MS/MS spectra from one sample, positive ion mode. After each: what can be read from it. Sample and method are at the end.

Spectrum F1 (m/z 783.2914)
81.034 40 C5H5O+
85.029 57 C4H5O2+
97.029 425 C5H5O2+
99.044 68 C5H7O2+
109.029 75 C6H5O2+
115.039 76 C5H7O3+
127.039 999 C6H7O3+
205.050 41 C11H9O4+
223.060 88 C11H11O5+
241.070 129 C11H13O6+
259.081 56 C11H15O7+
421.134 47 C17H25O12+
What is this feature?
Best ion formula, uncertain: C33H51O21+. Energy setting: 27.5.

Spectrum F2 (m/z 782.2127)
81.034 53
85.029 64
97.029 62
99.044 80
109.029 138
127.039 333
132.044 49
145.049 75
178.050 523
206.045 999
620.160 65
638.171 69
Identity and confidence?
Fragments with one fitting formula: 127.039 C6H7O3+, 109.029 C6H5O2+, 99.044 C5H7O2+, 97.029 C5H5O2+, 85.029 C4H5O2+, 81.034 C5H5O+. Energy setting: 27.5.

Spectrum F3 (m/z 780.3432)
131.049 41 C9H7O+
167.070 999 C9H11O3+
181.086 84 C10H13O3+
193.086 60 C11H13O3+
211.096 118 C11H15O4+
Annotation?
Ion C38H54NO16+, likely [M+NH4]+ of C38H50O16; structure open. Energy setting: 27.5.

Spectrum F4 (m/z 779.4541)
57.034 21 C3H5O+
61.029 56 C2H5O2+
67.055 48 C5H7+
69.034 29 C4H5O+
73.029 43 C3H5O2+
79.055 31 C6H7+
81.034 28 C5H5O+
81.071 49 C6H9+
85.029 58 C4H5O2+
91.039 33 C3H7O3+
91.055 29 C7H7+
93.070 41 C7H9+
95.086 36 C7H11+
97.029 42 C5H5O2+
101.024 20 C4H5O3+
107.086 21 C8H11+
121.101 21 C9H13+
243.084 22 C9H16NaO6+
283.152 48 C13H24NaO5+
501.230 72 C22H38NaO11+
519.293 77 C27H44NaO8+
779.454 999 C40H68NaO13+ (precursor)
Which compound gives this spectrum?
Ion C40H68NaO13+, likely [M+Na]+ of C40H68O13; structure open. Energy setting: 27.5.

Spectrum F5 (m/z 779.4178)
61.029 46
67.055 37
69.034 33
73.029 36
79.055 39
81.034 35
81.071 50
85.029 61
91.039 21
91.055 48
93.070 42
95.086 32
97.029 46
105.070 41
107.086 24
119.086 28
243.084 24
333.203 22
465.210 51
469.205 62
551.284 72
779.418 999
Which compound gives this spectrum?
Fragments with one fitting formula: 119.086 C9H11+, 107.086 C8H11+, 105.070 C8H9+, 97.029 C5H5O2+, 95.086 C7H11+, 93.070 C7H9+, 91.055 C7H7+, 91.039 C3H7O3+, 85.029 C4H5O2+, 81.071 C6H9+, 81.034 C5H5O+. Possible markers: 91.055 (benzyl or tropylium). Energy setting: 27.5.

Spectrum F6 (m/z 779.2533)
69.071 45 C5H9+
81.034 67 C5H5O+
81.071 44 C6H9+
85.029 50 C4H5O2+
91.055 245 C7H7+
119.049 304 C8H7O+
131.049 47 C9H7O+
147.044 332 C9H7O2+
159.044 48 C10H7O2+
175.039 497 C10H7O3+
177.055 67 C10H9O3+
207.065 999 C11H11O4+
215.107 75 C14H15O2+
339.086 59 C19H15O6+
351.112 48 C10H23O13+
369.118 50 C17H21O9+
378.110 61
393.133 228 C23H21O6+
411.144 610 C23H23O7+
What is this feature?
Best ion formula, uncertain: C40H43O16+. Energy setting: 27.5.

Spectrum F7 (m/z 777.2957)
69.034 86 C4H5O+
85.029 273 C4H5O2+
97.029 92 C5H5O2+
127.039 64 C6H7O3+
145.049 51 C6H9O4+
310.047 58
318.088 50
325.070 179 C18H13O6+
333.112 59 C21H17O4+
346.083 131 C21H14O5+•
361.107 339 C22H17O5+
364.094 125 C21H16O6+•
379.117 999 C22H19O6+
435.180 605 C26H27O6+
453.191 66 C26H29O7+
541.170 107 C28H29O11+
597.233 314 C32H37O11+
Annotation?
Best ion formula, uncertain: C38H49O17+. Energy setting: 27.5.

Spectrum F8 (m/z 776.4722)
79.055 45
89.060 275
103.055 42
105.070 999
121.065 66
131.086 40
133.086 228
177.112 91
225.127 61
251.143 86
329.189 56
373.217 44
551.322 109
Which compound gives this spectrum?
Fragments with one fitting formula: 133.086 C6H13O3+, 121.065 C8H9O+, 105.070 C8H9+, 89.060 C4H9O2+. Possible markers: 133.086 (polyethylene glycol unit), 89.060 (polyethylene glycol unit). Energy setting: 27.5.

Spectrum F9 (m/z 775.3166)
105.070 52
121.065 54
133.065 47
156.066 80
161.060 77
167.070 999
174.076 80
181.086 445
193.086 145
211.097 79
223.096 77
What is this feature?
Fragments with one fitting formula: 156.066 C7H10NO3+, 121.065 C8H9O+, 105.070 C8H9+. Energy setting: 27.5.

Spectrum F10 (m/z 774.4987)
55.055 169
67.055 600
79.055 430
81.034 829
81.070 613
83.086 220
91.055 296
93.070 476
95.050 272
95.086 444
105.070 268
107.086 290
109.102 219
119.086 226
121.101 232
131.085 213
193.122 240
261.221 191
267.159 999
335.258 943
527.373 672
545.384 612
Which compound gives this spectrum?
Fragments with one fitting formula: 131.085 C10H11+, 121.101 C9H13+, 119.086 C9H11+, 109.102 C8H13+, 107.086 C8H11+, 105.070 C8H9+, 95.086 C7H11+, 95.050 C6H7O+, 93.070 C7H9+, 91.055 C7H7+, 83.086 C6H11+, 81.070 C6H9+, 81.034 C5H5O+, 79.055 C6H7+. Possible markers: 91.055 (benzyl or tropylium). Energy setting: 27.5.

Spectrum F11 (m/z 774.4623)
67.055 703 C5H7+
79.055 778 C6H7+
81.034 816 C5H5O+
81.071 761 C6H9+
91.055 988 C7H7+
93.070 746 C7H9+
95.086 480 C7H11+
105.070 999 C8H9+
119.086 755 C9H11+
131.086 665 C10H11+
133.101 481 C10H13+
145.101 599 C11H13+
159.117 536 C12H15+
185.133 493 C14H17+
193.122 598 C12H17O2+
211.133 793 C12H19O3+
257.190 694 C18H25O+
275.201 640 C18H27O2+
285.169 865 C15H25O5+
349.237 634 C21H33O4+
541.352 506
559.363 943
Identity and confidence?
Ion C39H68NO14+, likely [M+NH4]+ of C39H64O14; structure open. Energy setting: 27.5.

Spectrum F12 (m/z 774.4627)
67.055 788 C5H7+
69.071 430 C5H9+
79.055 765 C6H7+
81.034 999 C5H5O+
81.071 931 C6H9+
83.086 454 C6H11+
91.055 829 C7H7+
93.070 774 C7H9+
95.050 502 C6H7O+
95.086 429 C7H11+
105.070 651 C8H9+
107.086 542 C8H11+
119.086 481 C9H11+
133.101 415 C10H13+
193.122 620 C12H17O2+
211.133 987 C12H19O3+
267.159 464 C15H23O4+
275.200 497 C18H27O2+
285.170 934 C15H25O5+
349.237 500 C21H33O4+
479.300 627 C27H43O7+
559.363 699
What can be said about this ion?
Ion C39H68NO14+, likely [M+NH4]+ of C39H64O14; structure open. Energy setting: 27.5.

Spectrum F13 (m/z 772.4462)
55.055 238 C4H7+
67.055 492 C5H7+
69.071 225 C5H9+
79.055 440 C6H7+
81.034 202 C5H5O+
81.071 616 C6H9+
83.086 199 C6H11+
91.055 370 C7H7+
93.070 520 C7H9+
95.086 217 C7H11+
105.070 301 C8H9+
107.086 325 C8H11+
119.086 204 C9H11+
133.101 181 C10H13+
135.117 205 C10H15+
145.101 205 C11H13+
163.112 256 C11H15O+
269.175 249 C15H25O4+
283.154 710 C15H23O5+
463.269 224 C26H39O7+
477.284 999 C27H41O7+
557.348 200
What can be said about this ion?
Ion C39H66NO14+, likely [M+NH4]+ of C39H62O14; structure open. Energy setting: 27.5.

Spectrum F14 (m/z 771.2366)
85.029 42 C4H5O2+
91.055 53 C7H7+
97.029 243 C5H5O2+
117.034 68 C8H5O+
119.049 83 C8H7O+
127.039 999 C6H7O3+
145.028 181 C9H5O2+
147.044 91 C9H7O2+
167.034 118 C8H7O4+
175.039 137 C10H7O3+
177.054 233 C10H9O3+
207.065 277 C11H11O4+
275.091 55 C15H15O5+
321.098 64
Which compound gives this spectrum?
Ion C34H43O20+, likely [M+H]+ of C34H42O20; structure open. Energy setting: 27.5.

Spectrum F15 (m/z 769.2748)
81.034 42 C5H5O+
85.029 61 C4H5O2+
97.029 461 C5H5O2+
99.044 66 C5H7O2+
109.029 66 C6H5O2+
115.039 65 C5H7O3+
127.039 999 C6H7O3+
193.049 44 C10H9O4+
205.050 42 C11H9O4+
223.060 92 C11H11O5+
241.070 125 C11H13O6+
259.081 56 C11H15O7+
421.134 49 C17H25O12+
What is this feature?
Best ion formula, uncertain: C32H49O21+. Energy setting: 27.5.

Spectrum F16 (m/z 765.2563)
69.034 7 C4H5O+
70.066 7
71.050 6 C4H7O+
72.082 14
84.082 6
97.029 9 C5H5O2+
109.029 7 C6H5O2+
119.050 6 C8H7O+
127.039 13 C6H7O3+
147.044 13 C9H7O2+
167.071 9 C9H11O3+
185.042 33 C6H10NaO5+
287.091 6 C16H15O5+
309.095 8 C13H18NaO7+
425.123 7 C23H21O8+
440.144 22 C22H25NaO8+•
441.153 12 C22H26NaO8+
449.140 6
587.176 7 C27H32NaO13+
601.188 16 C28H34NaO13+
603.203 71 C28H36NaO13+
765.256 999 C34H46NaO18+ (precursor)
What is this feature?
Likely Eleutheroside E, COc1cc(C2OCC3C(c4cc(OC)c(OC5OC(CO)C(O)C(O)C5O)c(OC)c4)OCC23)cc(OC)c1OC1OC(CO)C(O)C(O)C1O or a close isomer (C34H46O18, [M+Na]+). Energy setting: 27.5.
Candidates for C34H46O18 [M+Na]+, with the chance of each: Eleutheroside E, COc1cc(C2OCC3C(c4cc(OC)c(OC5OC(CO)C(O)C(O)C5O)c(OC)c4)OCC23)cc(OC)c1OC1OC(CO)C(O)C(O)C1O (0.78); COc1cc(C2OCC3C(c4cc(OC)c(OC5OC(CO)C(O)C(O)C5O)c(OC)c4)OCC23)cc(CO)c1OC1OC(CO)C(O)C(O)C1O (0.04); other (0.18)

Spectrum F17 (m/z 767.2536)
81.034 62 C5H5O+
85.029 49 C4H5O2+
89.039 62 C7H5+
117.034 193 C8H5O+
127.039 63 C6H7O3+
145.028 500 C9H5O2+
149.060 77 C9H9O2+
151.075 82 C9H11O2+
167.070 40 C9H11O3+
177.055 999 C10H9O3+
321.098 49 C16H17O7+
339.086 47 C19H15O6+
378.110 50
393.133 375 C23H21O6+
411.144 282 C23H23O7+
429.154 252 C23H25O8+
Identity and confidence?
Ion C39H43O16+, likely [M+H]+ of C39H42O16; structure open. Energy setting: 27.5.

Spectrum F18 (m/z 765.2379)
91.055 182 C7H7+
119.049 283 C8H7O+
147.044 261 C9H7O2+
175.039 479 C10H7O3+
207.065 999 C11H11O4+
325.070 79 C18H13O6+
351.109 60 C17H19O8+
361.107 43 C22H17O5+
369.118 58 C17H21O9+
379.117 198 C22H19O6+
397.128 512 C22H21O7+
Best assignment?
Best ion formula, uncertain: C39H41O16+. Energy setting: 27.5.

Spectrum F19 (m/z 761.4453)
81.070 448 C6H9+
85.029 369 C4H5O2+
93.070 313 C7H9+
95.086 743 C7H11+
101.024 343 C4H5O3+
105.070 346 C8H9+
107.086 503 C8H11+
109.101 539 C8H13+
119.086 478 C9H11+
121.101 417 C9H13+
127.039 699 C6H7O3+
133.101 358 C10H13+
135.117 286 C10H15+
141.018 514 C6H5O4+
145.049 527 C6H9O4+
147.117 295 C11H15+
161.132 273 C12H17+
189.164 310 C14H21+
201.164 293 C15H21+
203.180 294 C15H23+
405.351 328 C30H45+
423.362 999 C30H47O+
Annotation?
Best ion formula, uncertain: C42H65O12+. Energy setting: 27.5.

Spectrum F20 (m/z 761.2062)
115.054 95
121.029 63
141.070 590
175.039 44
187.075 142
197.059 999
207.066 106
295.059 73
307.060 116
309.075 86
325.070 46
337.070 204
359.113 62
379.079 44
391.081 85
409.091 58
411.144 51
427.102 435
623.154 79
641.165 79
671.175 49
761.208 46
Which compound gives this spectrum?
Fragments with one fitting formula: 141.070 C11H9+, 115.054 C9H7+. Energy setting: 27.5.

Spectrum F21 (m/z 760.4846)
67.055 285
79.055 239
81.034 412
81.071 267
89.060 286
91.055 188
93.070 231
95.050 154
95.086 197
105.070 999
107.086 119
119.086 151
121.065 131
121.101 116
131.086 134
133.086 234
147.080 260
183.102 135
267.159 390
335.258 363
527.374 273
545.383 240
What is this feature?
Fragments with one fitting formula: 133.086 C6H13O3+, 131.086 C10H11+, 121.101 C9H13+, 121.065 C8H9O+, 119.086 C9H11+, 107.086 C8H11+, 105.070 C8H9+, 95.086 C7H11+, 95.050 C6H7O+, 93.070 C7H9+, 91.055 C7H7+, 89.060 C4H9O2+, 81.071 C6H9+, 81.034 C5H5O+, 79.055 C6H7+. Possible markers: 133.086 (polyethylene glycol unit), 91.055 (benzyl or tropylium), 89.060 (polyethylene glycol unit). Energy setting: 27.5.

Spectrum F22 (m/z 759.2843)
122.036 49
127.039 57 C6H7O3+
137.060 999 C8H9O2+
167.070 663 C9H11O3+
181.049 135 C9H9O4+
301.069 57
346.084 41
357.133 66 C20H21O6+
361.107 116 C22H17O5+
364.093 47
379.117 311 C22H19O6+
387.143 786 C21H23O7+
435.180 48 C26H27O6+
541.170 89 C28H29O11+
597.233 283 C32H37O11+
What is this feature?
Best ion formula, uncertain: C38H47O16+. Energy setting: 27.5.

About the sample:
Study organism: Ormosia hosiei
MS platform: Q Exactive
Data set: Reference metabolome of Ormosia hosiei, several tissues, redundant spectra removed
